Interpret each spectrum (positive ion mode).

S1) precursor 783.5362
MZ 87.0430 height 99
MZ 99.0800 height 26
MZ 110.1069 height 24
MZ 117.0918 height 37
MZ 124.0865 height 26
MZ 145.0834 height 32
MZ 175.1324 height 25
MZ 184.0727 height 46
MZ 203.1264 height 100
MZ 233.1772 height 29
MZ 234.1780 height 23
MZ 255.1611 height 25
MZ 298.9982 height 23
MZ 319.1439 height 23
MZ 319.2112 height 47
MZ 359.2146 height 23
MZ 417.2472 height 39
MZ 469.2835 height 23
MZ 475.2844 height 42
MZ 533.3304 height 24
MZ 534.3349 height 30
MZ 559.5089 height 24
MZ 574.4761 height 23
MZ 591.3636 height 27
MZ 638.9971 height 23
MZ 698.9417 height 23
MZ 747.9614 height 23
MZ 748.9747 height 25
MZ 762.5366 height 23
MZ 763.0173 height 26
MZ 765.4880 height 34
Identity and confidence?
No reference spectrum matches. No confident formula. Low-mass fragments fit 124.0865 C6H10N3+, 117.0918 C6H13O2+. Retention 8.7 min.

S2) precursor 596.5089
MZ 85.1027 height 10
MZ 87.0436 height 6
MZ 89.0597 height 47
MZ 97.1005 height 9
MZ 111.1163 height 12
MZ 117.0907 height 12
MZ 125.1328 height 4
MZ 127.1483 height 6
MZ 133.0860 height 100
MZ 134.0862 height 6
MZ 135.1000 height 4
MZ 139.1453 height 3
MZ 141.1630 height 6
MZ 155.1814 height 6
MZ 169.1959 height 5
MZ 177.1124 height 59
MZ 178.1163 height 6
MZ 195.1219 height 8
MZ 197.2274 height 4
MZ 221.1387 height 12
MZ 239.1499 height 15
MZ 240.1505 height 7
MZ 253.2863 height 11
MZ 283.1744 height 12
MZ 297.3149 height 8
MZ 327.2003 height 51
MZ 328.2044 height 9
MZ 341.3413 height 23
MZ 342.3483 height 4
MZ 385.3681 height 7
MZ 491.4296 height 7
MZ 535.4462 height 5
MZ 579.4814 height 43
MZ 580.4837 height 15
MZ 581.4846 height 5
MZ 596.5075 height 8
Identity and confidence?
Tentatively CCCCCCCCCCCCCCCCCCOCCOCCOCCOCCOCCOCCOCCO or a related isomer (C32H66O8, [M+NH4]+). Likely class: Organooxygen compounds. (p = 0.51). Retention 8.4 min.
Peak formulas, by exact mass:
  596.5075: C32H70NO8+ (precursor)
  579.4814: C32H67O8+ (NH3 lost)
  491.4296: C28H59O6+ (C4H11NO2 lost)
  327.2003: C14H31O8+
  297.3149: C20H41O+
  283.1744: C12H27O7+
  239.1499: C10H23O6+
  197.2274: C14H29+
  195.1219: C8H19O5+
  169.1959: C12H25+
  141.1630: C10H21+
  127.1483: C9H19+
  125.1328: C9H17+
  117.0907: C6H13O2+
  111.1163: C8H15+
  97.1005: C7H13+
  87.0436: C4H7O2+
Possible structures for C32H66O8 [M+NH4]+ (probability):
  0.51 CCCCCCCCCCCCCCCCCCOCCOCCOCCOCCOCCOCCOCCO
  0.49 other

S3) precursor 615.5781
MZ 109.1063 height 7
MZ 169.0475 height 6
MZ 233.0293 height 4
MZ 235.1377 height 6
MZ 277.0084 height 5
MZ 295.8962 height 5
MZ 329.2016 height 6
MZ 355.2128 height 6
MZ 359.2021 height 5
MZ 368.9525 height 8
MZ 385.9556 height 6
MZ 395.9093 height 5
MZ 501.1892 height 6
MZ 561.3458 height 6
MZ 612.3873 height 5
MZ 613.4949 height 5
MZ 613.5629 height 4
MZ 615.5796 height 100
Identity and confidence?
Composition C38H76N2NaO2+; not identified further. This ion alone may not settle the call. Retention 8.9 min.

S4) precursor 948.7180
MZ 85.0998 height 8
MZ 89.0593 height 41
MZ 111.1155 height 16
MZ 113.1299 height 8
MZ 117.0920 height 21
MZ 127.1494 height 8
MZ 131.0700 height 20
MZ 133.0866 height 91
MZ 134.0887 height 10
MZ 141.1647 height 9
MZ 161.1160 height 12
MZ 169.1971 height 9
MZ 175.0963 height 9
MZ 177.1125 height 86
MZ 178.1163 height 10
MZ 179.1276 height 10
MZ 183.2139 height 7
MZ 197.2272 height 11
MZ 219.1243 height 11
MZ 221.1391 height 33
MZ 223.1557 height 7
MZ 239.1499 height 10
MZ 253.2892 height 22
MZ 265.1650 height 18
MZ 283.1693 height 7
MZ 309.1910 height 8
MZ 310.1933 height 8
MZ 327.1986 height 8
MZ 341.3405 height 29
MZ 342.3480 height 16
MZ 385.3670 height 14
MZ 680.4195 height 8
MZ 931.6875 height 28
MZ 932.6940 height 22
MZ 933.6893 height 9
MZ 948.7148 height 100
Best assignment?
Tentative composition C48H102NO16+. (p = 0.67). Retention 8.3 min.
Peak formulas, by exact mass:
  948.7148: C48H102NO16+ (precursor)
  932.6940: C47H98NO16+ (CH4 lost)
  931.6875: C48H99O16+ (NH3 lost)
  385.3670: C24H49O3+
  341.3405: C22H45O2+
  309.1910: C14H29O7+
  283.1693: C19H23O2+
  265.1650: C12H25O6+
  253.2892: C18H37+
  239.1499: C10H23O6+
  221.1391: C10H21O5+
  219.1243: C13H17NO2+•
  197.2272: C14H29+
  179.1276: C8H19O4+
  177.1125: C8H17O4+
  175.0963: C8H15O4+
  141.1647: C10H21+
  133.0866: C6H13O3+
  131.0700: C6H11O3+
  117.0920: C6H13O2+
  89.0593: C4H9O2+

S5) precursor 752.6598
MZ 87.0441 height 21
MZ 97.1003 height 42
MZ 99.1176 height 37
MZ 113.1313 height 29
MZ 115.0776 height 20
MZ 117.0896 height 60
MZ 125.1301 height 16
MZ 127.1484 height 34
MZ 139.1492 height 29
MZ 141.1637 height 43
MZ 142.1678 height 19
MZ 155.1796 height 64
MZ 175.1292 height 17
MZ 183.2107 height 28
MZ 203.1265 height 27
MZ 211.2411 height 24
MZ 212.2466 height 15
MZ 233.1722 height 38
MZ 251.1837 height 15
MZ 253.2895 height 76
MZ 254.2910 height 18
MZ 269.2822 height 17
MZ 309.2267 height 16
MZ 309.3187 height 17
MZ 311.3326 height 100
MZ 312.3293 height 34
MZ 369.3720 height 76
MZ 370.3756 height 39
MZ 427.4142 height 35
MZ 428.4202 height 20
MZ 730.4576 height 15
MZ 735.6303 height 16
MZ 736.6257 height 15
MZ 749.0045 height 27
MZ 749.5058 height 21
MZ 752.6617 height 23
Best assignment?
Likely formula C42H86O9 ([M+NH4]+, ion C42H90NO9+). (p = 0.80). Retention 8.8 min.
Peak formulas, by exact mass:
  752.6617: C42H90NO9+ (precursor)
  736.6257: C41H86NO9+ (CH4 lost)
  735.6303: C42H87O9+ (NH3 lost)
  369.3720: C24H49O2+
  311.3326: C21H43O+
  309.2267: C15H33O6+
  253.2895: C18H37+
  211.2411: C15H31+
  183.2107: C13H27+
  155.1796: C11H23+
  141.1637: C10H21+
  139.1492: C10H19+
  127.1484: C9H19+
  99.1176: C7H15+
  97.1003: C7H13+
  87.0441: C4H7O2+

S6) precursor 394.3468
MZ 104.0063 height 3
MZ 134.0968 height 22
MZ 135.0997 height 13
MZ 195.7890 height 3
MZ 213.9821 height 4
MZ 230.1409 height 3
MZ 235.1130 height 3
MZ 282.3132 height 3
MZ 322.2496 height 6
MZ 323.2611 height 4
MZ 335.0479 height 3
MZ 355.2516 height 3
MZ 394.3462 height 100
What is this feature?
Tentatively DODPA, CC(C)(C)CC(C)(C)c1ccc(Nc2ccc(C(C)(C)CC(C)(C)C)cc2)cc1 or a related isomer (C28H43N, [M+H]+). Retention 8.9 min.

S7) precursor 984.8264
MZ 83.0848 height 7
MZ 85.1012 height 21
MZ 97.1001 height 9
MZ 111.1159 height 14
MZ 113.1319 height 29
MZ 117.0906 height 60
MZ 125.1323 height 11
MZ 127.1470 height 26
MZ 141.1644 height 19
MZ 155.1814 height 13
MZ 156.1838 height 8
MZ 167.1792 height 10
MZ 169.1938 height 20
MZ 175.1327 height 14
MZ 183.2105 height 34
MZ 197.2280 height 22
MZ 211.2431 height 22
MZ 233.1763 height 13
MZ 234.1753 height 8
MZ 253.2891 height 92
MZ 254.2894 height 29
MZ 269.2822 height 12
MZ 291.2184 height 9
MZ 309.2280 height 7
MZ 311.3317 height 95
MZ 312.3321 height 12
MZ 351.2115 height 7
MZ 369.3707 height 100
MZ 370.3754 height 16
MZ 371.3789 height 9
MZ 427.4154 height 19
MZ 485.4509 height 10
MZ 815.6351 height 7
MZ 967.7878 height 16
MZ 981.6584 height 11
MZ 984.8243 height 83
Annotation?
Tentative composition C54H114NO13+. (p = 0.53). Retention 9.3 min.
Peak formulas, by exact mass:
  984.8243: C54H114NO13+ (precursor)
  427.4154: C27H55O3+
  369.3707: C24H49O2+
  311.3317: C21H43O+
  309.2280: C15H33O6+
  291.2184: C15H31O5+
  253.2891: C18H37+
  233.1763: C12H25O4+
  211.2431: C15H31+
  183.2105: C13H27+
  175.1327: C9H19O3+
  167.1792: C12H23+
  141.1644: C10H21+
  125.1323: C9H17+
  117.0906: C6H13O2+
  113.1319: C8H17+
  111.1159: C8H15+
  85.1012: C6H13+
  83.0848: C6H11+
Possible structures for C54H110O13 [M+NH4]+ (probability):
  0.11 CCCCCCCCCCCCCCCCCCOCC(C)OCC(C)OCC(C)OCC(C)OCC(C)OCC(C)OCC(C)OCC(C)OCC(C)OCC(C)OCC(C)OCC(C)O (in silico)
  0.89 other

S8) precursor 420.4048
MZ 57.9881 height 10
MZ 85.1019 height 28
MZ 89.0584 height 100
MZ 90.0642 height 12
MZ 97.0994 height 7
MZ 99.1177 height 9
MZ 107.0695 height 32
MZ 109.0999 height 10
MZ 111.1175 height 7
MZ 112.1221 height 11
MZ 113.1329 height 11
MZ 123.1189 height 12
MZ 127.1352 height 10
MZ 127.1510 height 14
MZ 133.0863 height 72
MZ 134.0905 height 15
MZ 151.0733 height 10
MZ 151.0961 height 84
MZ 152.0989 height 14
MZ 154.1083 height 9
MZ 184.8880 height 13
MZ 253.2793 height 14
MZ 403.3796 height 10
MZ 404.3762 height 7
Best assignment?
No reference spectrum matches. No confident formula. Low-mass fragments fit 154.1083 C6H12N5+, 133.0863 C6H13O3+, 113.1329 C8H17+, 111.1175 C8H15+, 107.0695 C4H11O3+, 99.1177 C7H15+, 85.1019 C6H13+. Commonly read as 133.0863 (polyethylene glycol unit), though other structures fit. Retention 8.5 min.

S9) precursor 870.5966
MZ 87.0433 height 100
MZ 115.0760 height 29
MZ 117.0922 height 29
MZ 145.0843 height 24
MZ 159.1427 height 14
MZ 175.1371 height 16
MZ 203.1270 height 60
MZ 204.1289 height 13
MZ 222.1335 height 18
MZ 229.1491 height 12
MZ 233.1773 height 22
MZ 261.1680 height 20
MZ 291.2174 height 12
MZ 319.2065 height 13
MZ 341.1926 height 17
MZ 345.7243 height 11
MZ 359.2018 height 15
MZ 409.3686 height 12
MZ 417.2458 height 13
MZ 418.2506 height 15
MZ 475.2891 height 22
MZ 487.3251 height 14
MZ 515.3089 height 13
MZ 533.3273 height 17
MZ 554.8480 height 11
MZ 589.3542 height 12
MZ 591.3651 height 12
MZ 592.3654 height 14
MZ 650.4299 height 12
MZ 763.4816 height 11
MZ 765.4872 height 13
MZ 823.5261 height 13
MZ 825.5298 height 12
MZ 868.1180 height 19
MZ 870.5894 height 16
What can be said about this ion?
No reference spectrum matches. No confident formula. Low-mass fragments fit 115.0760 C6H11O2+, 87.0433 C4H7O2+. Retention 9.1 min.

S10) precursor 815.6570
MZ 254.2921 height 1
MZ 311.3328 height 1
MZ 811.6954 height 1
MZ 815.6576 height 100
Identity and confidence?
Tentative composition C45H92NaO10+. This ion alone may not settle the call. Retention 9.2 min.

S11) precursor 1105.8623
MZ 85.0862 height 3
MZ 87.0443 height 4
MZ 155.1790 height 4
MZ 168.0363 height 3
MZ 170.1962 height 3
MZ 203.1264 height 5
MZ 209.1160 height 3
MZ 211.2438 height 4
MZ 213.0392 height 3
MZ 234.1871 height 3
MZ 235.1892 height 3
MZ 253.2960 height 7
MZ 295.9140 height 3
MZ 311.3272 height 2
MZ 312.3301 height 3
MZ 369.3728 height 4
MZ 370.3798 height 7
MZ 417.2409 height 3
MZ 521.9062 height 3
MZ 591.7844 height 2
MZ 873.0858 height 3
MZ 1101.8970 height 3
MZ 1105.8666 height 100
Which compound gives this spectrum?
Tentative composition C60H122NaO15+. This ion alone may not settle the call. Retention 9.1 min.

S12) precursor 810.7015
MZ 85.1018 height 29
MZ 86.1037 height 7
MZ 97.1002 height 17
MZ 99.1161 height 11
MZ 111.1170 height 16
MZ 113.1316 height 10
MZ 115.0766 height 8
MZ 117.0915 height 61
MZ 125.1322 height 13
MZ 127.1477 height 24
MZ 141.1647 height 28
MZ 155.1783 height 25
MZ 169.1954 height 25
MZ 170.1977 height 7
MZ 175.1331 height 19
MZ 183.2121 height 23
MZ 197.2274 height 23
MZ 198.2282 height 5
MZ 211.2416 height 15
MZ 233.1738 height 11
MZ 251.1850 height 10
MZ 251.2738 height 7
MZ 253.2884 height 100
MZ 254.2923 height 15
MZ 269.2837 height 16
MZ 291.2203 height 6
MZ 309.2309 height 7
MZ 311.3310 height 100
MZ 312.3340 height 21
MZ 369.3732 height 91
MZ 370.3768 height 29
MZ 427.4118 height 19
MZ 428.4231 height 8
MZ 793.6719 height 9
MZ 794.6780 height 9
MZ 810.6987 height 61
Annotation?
Likely formula C45H92O10 ([M+NH4]+, ion C45H96NO10+). Likely class: Organooxygen compounds. (p = 0.83). Retention 9.3 min.
Peak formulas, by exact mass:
  810.6987: C45H96NO10+ (precursor)
  793.6719: C45H93O10+ (NH3 lost)
  369.3732: C24H49O2+
  311.3310: C21H43O+
  269.2837: C18H37O+
  253.2884: C18H37+
  251.2738: C18H35+
  251.1850: C12H27O5+
  233.1738: C12H25O4+
  211.2416: C15H31+
  197.2274: C14H29+
  175.1331: C9H19O3+
  169.1954: C12H25+
  141.1647: C10H21+
  127.1477: C9H19+
  125.1322: C9H17+
  117.0915: C6H13O2+
  113.1316: C8H17+
  111.1170: C8H15+
  99.1161: C7H15+
  85.1018: C6H13+
Possible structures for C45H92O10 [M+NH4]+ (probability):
  0.13 CCCCCCCCCCCCCCCCCCOCC(C)OCC(C)OCC(C)OCC(C)OCC(C)OCC(C)OCC(C)OCC(C)OCC(C)O (in silico)
  0.10 CCCCCCCCCCCCCCCCCCOC(C)COC(C)COC(C)COC(C)COC(C)COC(C)COC(C)COC(C)COC(C)CO
  0.77 other

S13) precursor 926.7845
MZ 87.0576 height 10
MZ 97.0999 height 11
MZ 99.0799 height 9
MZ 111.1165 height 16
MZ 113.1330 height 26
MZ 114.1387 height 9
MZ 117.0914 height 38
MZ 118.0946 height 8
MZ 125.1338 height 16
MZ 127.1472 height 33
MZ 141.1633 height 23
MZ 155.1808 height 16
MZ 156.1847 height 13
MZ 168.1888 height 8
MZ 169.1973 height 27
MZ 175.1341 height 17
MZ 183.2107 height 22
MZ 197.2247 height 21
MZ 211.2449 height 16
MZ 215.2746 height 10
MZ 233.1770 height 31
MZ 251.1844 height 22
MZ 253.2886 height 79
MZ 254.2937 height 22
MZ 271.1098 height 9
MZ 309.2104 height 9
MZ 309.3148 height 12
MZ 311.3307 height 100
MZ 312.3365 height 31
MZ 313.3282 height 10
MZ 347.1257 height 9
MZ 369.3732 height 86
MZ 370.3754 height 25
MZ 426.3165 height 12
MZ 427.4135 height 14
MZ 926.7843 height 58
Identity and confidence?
Tentative composition C51H108NO12+. (p = 0.67). Retention 8.6 min.
Peak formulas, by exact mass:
  926.7843: C51H108NO12+ (precursor)
  427.4135: C27H55O3+
  369.3732: C24H49O2+
  311.3307: C21H43O+
  309.3148: C21H41O+
  253.2886: C18H37+
  251.1844: C12H27O5+
  233.1770: C15H23NO+•
  183.2107: C13H27+
  141.1633: C10H21+
  127.1472: C9H19+
  117.0914: C6H13O2+
  113.1330: C8H17+
  111.1165: C8H15+
  99.0799: C6H11O+

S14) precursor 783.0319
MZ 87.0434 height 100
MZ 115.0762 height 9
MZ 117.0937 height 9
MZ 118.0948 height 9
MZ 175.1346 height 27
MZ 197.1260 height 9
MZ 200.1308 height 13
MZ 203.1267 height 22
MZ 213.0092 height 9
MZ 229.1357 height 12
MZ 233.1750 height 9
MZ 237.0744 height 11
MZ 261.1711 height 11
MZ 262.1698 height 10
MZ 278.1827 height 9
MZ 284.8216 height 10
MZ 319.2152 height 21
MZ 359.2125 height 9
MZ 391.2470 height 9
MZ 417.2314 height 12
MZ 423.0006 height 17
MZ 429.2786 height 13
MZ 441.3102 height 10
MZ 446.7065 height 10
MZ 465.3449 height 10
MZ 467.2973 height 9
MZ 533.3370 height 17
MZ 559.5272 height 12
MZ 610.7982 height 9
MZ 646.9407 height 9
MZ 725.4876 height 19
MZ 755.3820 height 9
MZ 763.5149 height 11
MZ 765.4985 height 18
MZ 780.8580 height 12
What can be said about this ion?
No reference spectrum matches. No confident formula. Low-mass fragments fit 115.0762 C6H11O2+, 87.0434 C4H7O2+. Retention 8.7 min.

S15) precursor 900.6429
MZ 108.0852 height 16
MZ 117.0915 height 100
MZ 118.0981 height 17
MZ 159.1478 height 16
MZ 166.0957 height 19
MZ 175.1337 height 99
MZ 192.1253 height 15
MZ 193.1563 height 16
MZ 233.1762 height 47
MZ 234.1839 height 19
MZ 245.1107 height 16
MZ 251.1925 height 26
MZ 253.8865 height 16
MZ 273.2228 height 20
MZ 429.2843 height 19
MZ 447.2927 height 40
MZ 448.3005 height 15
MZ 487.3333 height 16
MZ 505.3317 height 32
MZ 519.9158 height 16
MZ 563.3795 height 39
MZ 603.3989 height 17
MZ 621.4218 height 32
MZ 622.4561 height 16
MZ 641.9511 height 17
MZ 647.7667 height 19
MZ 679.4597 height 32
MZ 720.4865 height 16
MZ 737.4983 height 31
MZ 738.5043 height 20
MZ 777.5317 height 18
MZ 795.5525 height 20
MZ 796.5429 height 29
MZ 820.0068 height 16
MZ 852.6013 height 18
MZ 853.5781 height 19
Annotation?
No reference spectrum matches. No confident formula. Low-mass fragments fit 118.0981 C4H12N3O+, 117.0915 C6H13O2+. Retention 9.0 min.

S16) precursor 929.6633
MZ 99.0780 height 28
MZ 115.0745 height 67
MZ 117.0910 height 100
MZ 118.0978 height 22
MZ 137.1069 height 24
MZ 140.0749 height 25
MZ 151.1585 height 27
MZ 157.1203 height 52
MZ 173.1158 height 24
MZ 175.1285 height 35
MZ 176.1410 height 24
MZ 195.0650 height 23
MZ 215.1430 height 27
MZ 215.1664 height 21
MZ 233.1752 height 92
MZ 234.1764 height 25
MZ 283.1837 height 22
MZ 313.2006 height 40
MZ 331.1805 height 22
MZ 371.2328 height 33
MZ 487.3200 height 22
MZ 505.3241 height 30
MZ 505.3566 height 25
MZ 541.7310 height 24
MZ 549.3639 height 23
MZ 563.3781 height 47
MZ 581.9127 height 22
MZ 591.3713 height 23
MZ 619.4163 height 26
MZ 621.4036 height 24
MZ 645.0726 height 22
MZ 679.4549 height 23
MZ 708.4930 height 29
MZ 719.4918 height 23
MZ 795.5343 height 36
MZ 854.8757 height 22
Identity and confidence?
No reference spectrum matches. No confident formula. Low-mass fragments fit 137.1069 C8H13N2+, 118.0978 C4H12N3O+. Retention 9.2 min.

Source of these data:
Organism or sample type: Homo sapiens
MS platform: maXis
This injection: side: Left; time: lab visit; material: axilla skin swab; extract: methanol 100%; method: reverse phase C18, ESI positive, maXis Impact HD; clinical group: transplant recipients, chronic illness; treatment: immunosuppressant therapy after organ transplant
Study: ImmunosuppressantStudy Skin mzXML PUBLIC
